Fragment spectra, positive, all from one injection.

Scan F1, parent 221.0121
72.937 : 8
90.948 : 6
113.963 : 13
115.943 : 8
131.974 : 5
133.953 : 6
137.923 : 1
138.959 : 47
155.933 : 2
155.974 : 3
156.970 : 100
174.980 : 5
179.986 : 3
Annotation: Likely inorganic or metal-containing ion. Elutes at 509 s.

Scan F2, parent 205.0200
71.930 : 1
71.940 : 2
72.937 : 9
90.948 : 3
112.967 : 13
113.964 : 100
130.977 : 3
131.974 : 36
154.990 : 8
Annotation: Likely inorganic or metal-containing ion. Elutes at 509 s.

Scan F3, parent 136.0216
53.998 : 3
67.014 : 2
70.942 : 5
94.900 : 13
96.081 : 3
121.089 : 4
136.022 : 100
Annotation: Likely inorganic or metal-containing ion. This scan alone may not settle the call. Elutes at 510 s.

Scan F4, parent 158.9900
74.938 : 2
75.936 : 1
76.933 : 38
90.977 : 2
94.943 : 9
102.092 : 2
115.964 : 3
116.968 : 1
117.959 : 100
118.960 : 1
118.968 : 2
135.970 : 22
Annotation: Likely inorganic or metal-containing ion. Elutes at 511 s.

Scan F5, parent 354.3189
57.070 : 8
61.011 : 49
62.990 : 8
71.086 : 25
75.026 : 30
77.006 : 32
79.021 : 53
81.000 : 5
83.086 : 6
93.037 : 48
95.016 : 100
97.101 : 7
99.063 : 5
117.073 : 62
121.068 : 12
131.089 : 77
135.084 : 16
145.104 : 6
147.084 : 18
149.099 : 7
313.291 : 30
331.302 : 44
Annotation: Unassigned. Elutes at 514 s.

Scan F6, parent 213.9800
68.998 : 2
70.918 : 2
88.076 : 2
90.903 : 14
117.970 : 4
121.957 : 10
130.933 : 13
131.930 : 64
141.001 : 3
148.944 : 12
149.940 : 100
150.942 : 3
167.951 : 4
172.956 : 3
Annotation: Likely inorganic or metal-containing ion. Elutes at 514 s.

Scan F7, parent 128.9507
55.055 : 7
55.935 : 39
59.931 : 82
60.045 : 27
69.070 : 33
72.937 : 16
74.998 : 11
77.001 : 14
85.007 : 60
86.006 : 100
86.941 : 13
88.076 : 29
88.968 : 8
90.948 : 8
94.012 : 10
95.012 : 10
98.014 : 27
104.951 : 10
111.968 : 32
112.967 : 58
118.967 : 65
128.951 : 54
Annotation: Likely inorganic or metal-containing ion. This scan alone may not settle the call. Elutes at 515 s.

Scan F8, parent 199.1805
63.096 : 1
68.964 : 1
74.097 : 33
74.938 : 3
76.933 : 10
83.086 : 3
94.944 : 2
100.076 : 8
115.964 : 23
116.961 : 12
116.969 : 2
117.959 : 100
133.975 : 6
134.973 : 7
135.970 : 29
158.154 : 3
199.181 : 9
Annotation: Ion C11H23N2O+, likely [M+H]+ of C11H22N2O; structure open. Much of the strong signal is not assigned to this ion. Elutes at 516 s.

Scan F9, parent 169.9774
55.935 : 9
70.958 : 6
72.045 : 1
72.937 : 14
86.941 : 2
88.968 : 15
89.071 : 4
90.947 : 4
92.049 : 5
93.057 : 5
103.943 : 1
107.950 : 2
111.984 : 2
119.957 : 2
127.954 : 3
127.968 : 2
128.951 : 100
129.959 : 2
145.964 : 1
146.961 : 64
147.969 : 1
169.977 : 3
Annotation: Likely inorganic or metal-containing ion. Elutes at 520 s.

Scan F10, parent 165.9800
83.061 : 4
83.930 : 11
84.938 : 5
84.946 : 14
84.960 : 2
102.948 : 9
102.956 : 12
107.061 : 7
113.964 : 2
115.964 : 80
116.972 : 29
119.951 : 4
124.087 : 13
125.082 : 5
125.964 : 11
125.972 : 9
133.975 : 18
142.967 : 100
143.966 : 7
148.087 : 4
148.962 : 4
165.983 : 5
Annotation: Likely inorganic or metal-containing ion. Elutes at 522 s.

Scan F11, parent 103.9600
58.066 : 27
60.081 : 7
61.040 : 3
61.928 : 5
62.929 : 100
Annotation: Likely inorganic or metal-containing ion. This scan alone may not settle the call. Elutes at 528 s.

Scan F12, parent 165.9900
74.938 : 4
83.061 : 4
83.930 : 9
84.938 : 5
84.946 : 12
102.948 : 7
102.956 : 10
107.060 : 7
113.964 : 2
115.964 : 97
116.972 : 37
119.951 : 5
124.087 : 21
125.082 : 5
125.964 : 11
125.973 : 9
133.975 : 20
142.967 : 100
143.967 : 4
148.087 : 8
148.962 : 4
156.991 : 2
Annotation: Likely inorganic or metal-containing ion. Elutes at 528 s.

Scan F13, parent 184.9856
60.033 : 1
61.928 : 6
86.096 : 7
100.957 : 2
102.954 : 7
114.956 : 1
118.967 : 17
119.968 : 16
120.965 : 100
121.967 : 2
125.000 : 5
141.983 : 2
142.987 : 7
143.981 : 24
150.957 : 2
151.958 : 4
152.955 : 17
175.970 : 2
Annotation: Likely inorganic or metal-containing ion. Elutes at 531 s.

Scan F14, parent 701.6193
67.055 : 3
81.070 : 4 (C6H9+)
95.086 : 4
105.070 : 62 (C8H9+)
109.101 : 3
117.070 : 38 (C9H9+)
122.096 : 4 (C8H12N+)
129.070 : 4
131.085 : 47 (C10H11+)
143.086 : 3
145.101 : 13 (C11H13+)
159.116 : 4
173.132 : 3
187.149 : 4 (C14H19+)
355.299 : 12 (C25H39O+)
367.299 : 5 (C26H39O+)
384.326 : 100 (C26H42NO+)
385.329 : 11
401.353 : 69 (C26H45N2O+)
402.358 : 4
510.676 : 3
665.602 : 12
Annotation: [M+H]+ of C44H80N2O4; a weak lead is CCCCCCC(O)CCCCCCCCCCC(=O)NCc1cccc(CNC(=O)CCCCCCCCCCC(O)CCCCCC)c1 or something close to it. Class: Fatty Acyls. Elutes at 532 s.
Chance of each structure for C44H80N2O4 [M+H]+: CCCCCCC(O)CCCCCCCCCCC(=O)NCc1cccc(CNC(=O)CCCCCCCCCCC(O)CCCCCC)c1: 53%; not listed: 47%

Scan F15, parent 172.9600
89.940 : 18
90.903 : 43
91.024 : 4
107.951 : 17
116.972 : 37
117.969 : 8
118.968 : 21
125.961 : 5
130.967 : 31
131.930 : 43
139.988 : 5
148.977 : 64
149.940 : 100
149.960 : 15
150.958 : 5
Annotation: Likely inorganic or metal-containing ion. Elutes at 533 s.

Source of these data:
Source: Mus musculus
Acquired on: Q Exactive
This injection: sex: female; method: C18 reverse phase, positive ESI, Q Exactive; material: uterine cervix; extract: methanol-water (1:1)
Dataset: ABX 3D Mouse Plates 17-21
Keywords: Antibiotics, mouse models
